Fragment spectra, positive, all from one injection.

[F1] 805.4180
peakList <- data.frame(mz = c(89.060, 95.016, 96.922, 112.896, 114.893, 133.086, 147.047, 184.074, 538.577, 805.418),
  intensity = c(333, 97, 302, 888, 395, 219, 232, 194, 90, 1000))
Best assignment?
Tentative composition C34H70KO18+. Another ion of the same compound would help confirm this. Much of the strong signal is not assigned to this ion. Observed at 45 s.

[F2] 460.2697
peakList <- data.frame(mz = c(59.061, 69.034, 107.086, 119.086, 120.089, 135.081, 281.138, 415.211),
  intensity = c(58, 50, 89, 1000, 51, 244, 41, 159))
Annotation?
Small ions: 119.086 C9H11+, 107.086 C8H11+, 59.061 C2H7N2+. No confident formula. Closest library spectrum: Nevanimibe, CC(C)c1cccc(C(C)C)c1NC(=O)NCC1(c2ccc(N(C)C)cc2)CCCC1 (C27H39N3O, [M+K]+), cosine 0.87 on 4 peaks; too weak to name it. Observed at 46 s.

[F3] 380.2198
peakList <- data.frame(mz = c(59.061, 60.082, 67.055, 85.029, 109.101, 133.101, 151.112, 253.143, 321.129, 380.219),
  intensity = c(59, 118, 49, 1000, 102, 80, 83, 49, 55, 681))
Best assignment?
Small ions: 133.101 C10H13+, 109.101 C8H13+, 85.029 C4H5O2+, 60.082 C3H10N+, 59.061 C2H7N2+. Ranked ion formulas (unconfirmed): C16H34N3O5S+ (85% of fragment height). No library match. Observed at 46 s.

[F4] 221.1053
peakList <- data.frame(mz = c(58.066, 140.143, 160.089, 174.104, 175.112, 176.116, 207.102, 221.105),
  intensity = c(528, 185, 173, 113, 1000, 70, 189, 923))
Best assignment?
Small ions: 140.143 C9H18N+, 58.066 C3H8N+. No confident formula. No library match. Observed at 47 s.

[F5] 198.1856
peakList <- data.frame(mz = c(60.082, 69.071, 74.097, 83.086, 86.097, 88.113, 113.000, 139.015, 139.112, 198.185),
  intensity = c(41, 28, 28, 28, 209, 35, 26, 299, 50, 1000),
  ion = c("C3H10N+", "C5H9+", "C4H12N+", "C6H11+", "C5H12N+", "C5H14N+", NA, NA, "C9H15O+ (C3H9N lost)", "C12H24NO+ (precursor)"))
What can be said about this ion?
Tentative composition C12H24NO+. A better scan would help confirm this. Observed at 48 s.

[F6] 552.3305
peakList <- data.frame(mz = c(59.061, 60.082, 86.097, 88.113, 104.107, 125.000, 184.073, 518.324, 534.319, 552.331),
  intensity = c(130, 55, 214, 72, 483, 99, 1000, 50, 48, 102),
  ion = c(NA, "C3H10N+", "C5H12N+", "C5H14N+", "C5H14NO+", "C2H6O4P+", NA, NA, "C26H49NO8P+ (H2O lost)", "C26H51NO9P+ (precursor)"))
What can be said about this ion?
A weak lead: LPC 18:2;O2, C26H50NO9P, [M+H]+. Observed at 48 s.

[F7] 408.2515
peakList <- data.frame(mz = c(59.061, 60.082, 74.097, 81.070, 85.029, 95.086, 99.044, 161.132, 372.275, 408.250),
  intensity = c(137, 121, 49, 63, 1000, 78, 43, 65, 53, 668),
  ion = c(NA, "C3H10N+", "C4H12N+", "C6H9+", "C4H5O2+", "C7H11+", "C5H7O2+", "C12H17+", NA, "C21H39KNO4+ (precursor)"))
Identity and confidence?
Tentative composition C21H39KNO4+. Another ion of the same compound would help confirm this. Observed at 49 s.

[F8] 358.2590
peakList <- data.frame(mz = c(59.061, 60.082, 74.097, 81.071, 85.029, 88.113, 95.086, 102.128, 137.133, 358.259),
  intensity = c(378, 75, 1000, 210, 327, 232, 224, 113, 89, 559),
  ion = c(NA, "C3H10N+", "C4H12N+", "C6H9+", "C4H5O2+", "C5H14N+", "C7H11+", "C6H16N+", "C10H17+", "C19H36NO5+ (precursor)"))
What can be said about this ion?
Tentative composition C19H36NO5+. Another ion of the same compound would help confirm this. Observed at 49 s.

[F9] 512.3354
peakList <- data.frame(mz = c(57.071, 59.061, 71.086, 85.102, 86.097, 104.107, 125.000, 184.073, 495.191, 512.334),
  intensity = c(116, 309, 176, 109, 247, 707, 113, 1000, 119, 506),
  ion = c("C4H9+", NA, "C5H11+", "C6H13+", "C5H12N+", "C5H14NO+", "C2H6O4P+", NA, NA, "C24H51NO8P+ (precursor)"))
What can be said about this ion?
A weak lead: LPC 16:0;O, C24H50NO8P, [M+H]+. Observed at 49 s.

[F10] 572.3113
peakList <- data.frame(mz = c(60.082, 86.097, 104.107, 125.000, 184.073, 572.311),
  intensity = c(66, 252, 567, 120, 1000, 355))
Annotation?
Small ions: 104.107 C5H14NO+, 86.097 C5H12N+, 60.082 C3H10N+. No confident formula. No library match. Observed at 50 s.

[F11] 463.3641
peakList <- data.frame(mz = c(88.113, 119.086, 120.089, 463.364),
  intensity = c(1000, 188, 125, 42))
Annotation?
Small ions: 119.086 C9H11+, 88.113 C5H14N+. Ranked ion formulas (unconfirmed): C26H47N4O3+ (81% of fragment height). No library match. Observed at 50 s.

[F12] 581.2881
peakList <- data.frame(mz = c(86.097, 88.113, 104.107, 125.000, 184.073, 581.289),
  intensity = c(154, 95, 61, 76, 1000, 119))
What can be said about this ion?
Small ions: 104.107 C5H14NO+, 88.113 C5H14N+, 86.097 C5H12N+. No confident formula. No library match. Observed at 51 s.

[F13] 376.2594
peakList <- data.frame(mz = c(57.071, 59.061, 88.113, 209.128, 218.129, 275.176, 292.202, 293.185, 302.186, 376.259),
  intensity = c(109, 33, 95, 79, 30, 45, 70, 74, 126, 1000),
  ion = c("C4H9+", "C2H7N2+", "C5H14N+", "C11H17N2O2+", "C12H16N3O+", "C16H23N2O2+", "C16H26N3O2+ (C5H8O lost)", NA, "C17H24N3O2+ (C4H10O lost)", "C21H34N3O3+ (precursor)"))
Which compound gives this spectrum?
Tentatively CC(C)(C)C(=O)Nc1cc(NC(=O)C(C)(C)C)cc(NC(=O)C(C)(C)C)c1 (C21H33N3O3, [M+H]+). Class: Benzene and substituted derivatives. Observed at 51 s.
Candidates for C21H33N3O3 [M+H]+, with the chance of each: 64% CC(C)(C)C(=O)Nc1cc(NC(=O)C(C)(C)C)cc(NC(=O)C(C)(C)C)c1; 4% CC(C)(C)C(=O)Nc1cccc(NC(=O)C(C)(C)C)c1NC(=O)C(C)(C)C; 4% N-[3,5-bis(2-methylbutanoylamino)phenyl]-2-methylbutanamide, CCC(C)C(=O)Nc1cc(NC(=O)C(C)CC)cc(NC(=O)C(C)CC)c1; 3% CC(C)CC(=O)Nc1cc(NC(=O)C(C)(C)C)cc(NC(=O)C(C)(C)C)c1; 25% not listed

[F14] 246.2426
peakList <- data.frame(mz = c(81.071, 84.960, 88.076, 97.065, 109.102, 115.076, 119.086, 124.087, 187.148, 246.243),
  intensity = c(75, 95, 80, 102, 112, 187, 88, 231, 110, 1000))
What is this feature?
The ion is C14H32NO2+. A better scan would help confirm this. Observed at 51 s.

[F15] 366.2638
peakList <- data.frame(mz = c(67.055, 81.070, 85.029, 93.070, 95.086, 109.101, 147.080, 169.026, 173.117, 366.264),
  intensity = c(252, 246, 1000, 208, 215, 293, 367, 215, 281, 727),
  ion = c("C5H7+", "C6H9+", "C4H5O2+", "C7H9+", "C7H11+", "C8H13+", "C10H11O+", NA, "C9H17O3+", "C21H36NO4+ (precursor)"))
Which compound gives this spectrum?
Tentative composition C21H36NO4+. Observed at 52 s.

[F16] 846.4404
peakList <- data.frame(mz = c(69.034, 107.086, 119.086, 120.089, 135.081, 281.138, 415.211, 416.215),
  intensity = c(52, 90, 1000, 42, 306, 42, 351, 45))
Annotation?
Small ions: 119.086 C9H11+, 107.086 C8H11+, 69.034 C4H5O+. No confident formula. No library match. Observed at 52 s.

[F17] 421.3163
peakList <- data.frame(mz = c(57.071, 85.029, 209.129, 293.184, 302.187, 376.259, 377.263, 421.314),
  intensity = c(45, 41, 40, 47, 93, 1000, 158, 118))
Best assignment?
Mass differences fit C2H7N to 376.259. Ranked ion formulas (unconfirmed): C23H41N4O3+ (64% of fragment height). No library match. Observed at 52 s.

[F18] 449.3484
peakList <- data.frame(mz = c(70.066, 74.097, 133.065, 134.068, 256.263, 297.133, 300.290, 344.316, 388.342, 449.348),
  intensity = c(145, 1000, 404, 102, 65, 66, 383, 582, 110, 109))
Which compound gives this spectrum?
Small ions: 74.097 C4H12N+, 70.066 C4H8N+. Ranked ion formulas (unconfirmed): C25H45N4O3+ (90% of fragment height). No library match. Observed at 52 s.

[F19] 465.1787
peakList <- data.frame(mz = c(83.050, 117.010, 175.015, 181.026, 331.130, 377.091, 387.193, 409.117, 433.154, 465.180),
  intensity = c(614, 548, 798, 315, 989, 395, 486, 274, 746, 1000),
  ion = c("C5H7O+", NA, "C6H8O4P+", "C5H10O5P+", NA, "C15H23O7P2+ (C5H12O lost)", NA, "C16H27O8P2+ (C4H8 lost)", "C19H31O7P2+ (CH4O lost)", "C20H35O8P2+ (precursor)"))
Identity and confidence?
Tentative composition C20H35O8P2+. Another ion of the same compound would help confirm this. Observed at 52 s.

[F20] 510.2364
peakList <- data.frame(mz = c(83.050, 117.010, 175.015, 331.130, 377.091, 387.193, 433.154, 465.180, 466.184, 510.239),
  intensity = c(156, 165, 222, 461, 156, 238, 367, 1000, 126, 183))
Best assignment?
Mass differences fit C2H7N to 465.180. Small ions: 83.050 C5H7O+. No confident formula. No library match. Observed at 53 s.

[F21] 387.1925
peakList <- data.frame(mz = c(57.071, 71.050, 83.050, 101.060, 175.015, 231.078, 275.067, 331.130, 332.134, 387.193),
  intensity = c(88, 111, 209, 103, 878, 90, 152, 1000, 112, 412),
  ion = c("C4H9+", "C4H7O+", "C5H7O+", "C5H9O2+", NA, "C12H11N2O3+", "C13H11N2O5+", "C17H19N2O5+ (C4H8 lost)", NA, "C21H27N2O5+ (precursor)"))
Which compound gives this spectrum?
Tentative composition C21H27N2O5+. Observed at 53 s.

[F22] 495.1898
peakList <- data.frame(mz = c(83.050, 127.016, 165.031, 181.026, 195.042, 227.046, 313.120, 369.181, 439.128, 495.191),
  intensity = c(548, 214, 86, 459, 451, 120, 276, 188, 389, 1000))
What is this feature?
Mass differences fit C4H8 to 439.128. Small ions: 83.050 C5H7O+. No confident formula. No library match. Observed at 53 s.

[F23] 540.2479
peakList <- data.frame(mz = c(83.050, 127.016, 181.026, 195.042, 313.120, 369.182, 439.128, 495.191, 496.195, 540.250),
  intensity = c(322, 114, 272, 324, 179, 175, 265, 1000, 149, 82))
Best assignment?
Mass differences fit C2H7N to 495.191. Small ions: 83.050 C5H7O+. No confident formula. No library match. Observed at 54 s.

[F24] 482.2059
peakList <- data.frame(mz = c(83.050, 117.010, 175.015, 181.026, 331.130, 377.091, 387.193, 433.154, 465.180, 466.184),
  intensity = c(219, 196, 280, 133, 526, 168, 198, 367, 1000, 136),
  ion = c("C5H7O+", NA, "C6H8O4P+", "C5H10O5P+", NA, NA, NA, "C19H31O7P2+ (CH7NO lost)", "C20H35O8P2+ (NH3 lost)", NA))
Best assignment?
Tentative composition C20H38NO8P2+. Observed at 54 s.

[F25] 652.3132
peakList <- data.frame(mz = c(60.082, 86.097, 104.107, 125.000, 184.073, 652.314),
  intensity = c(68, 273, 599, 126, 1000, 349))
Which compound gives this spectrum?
Small ions: 104.107 C5H14NO+, 86.097 C5H12N+, 60.082 C3H10N+. No confident formula. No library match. Observed at 54 s.

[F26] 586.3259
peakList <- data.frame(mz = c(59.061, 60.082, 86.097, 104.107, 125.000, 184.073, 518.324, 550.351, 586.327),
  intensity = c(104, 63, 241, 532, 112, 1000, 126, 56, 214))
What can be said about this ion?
Small ions: 104.107 C5H14NO+, 86.097 C5H12N+, 60.082 C3H10N+, 59.061 C2H7N2+. No confident formula. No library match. Observed at 54 s.

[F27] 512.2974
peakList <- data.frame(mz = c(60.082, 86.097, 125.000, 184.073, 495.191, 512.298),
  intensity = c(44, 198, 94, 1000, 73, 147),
  ion = c("C3H10N+", "C5H12N+", "C2H6O4P+", NA, NA, "C23H47NO9P+ (precursor)"))
What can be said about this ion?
A weak lead: LPC 15:1;O2 or its isomer PC O-15:1;O2, C23H46NO9P, [M+H]+. Observed at 55 s.

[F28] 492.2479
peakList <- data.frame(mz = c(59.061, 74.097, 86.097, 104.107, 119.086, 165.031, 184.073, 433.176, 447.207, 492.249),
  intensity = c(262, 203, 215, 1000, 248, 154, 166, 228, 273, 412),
  ion = c(NA, "C4H12N+", "C5H12N+", "C5H14NO+", "C9H11+", NA, NA, "C18H35KO7P+ (C3H9N lost)", NA, "C21H44KNO7P+ (precursor)"))
What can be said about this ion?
Likely the lipid LPC 13:0 (C21H44NO7P, [M+K]+). Observed at 56 s.

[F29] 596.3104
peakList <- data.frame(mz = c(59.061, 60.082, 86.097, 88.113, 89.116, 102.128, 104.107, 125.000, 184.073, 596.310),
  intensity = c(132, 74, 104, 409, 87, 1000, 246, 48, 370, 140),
  ion = c(NA, "C3H10N+", "C5H12N+", "C5H14N+", NA, "C6H16N+", "C5H14NO+", NA, NA, "C26H53ClNNaO8P+ (precursor)"))
Identity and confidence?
Tentative composition C26H53ClNNaO8P+. Another ion of the same compound would help confirm this. Observed at 56 s.

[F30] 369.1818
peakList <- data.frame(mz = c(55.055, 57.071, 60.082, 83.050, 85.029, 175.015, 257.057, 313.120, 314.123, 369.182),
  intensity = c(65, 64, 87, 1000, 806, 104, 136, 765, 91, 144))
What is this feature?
Mass differences fit C4H8 to 313.120. Small ions: 85.029 C4H5O2+, 83.050 C5H7O+, 60.082 C3H10N+, 57.071 C4H9+, 55.055 C4H7+. Ranked ion formulas (unconfirmed): C21H25N2O4+ (88% of fragment height). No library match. Observed at 57 s.

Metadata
Organism: Homo sapiens
Material: plasma
Extract: chloroform/methanol (2:1)
Title: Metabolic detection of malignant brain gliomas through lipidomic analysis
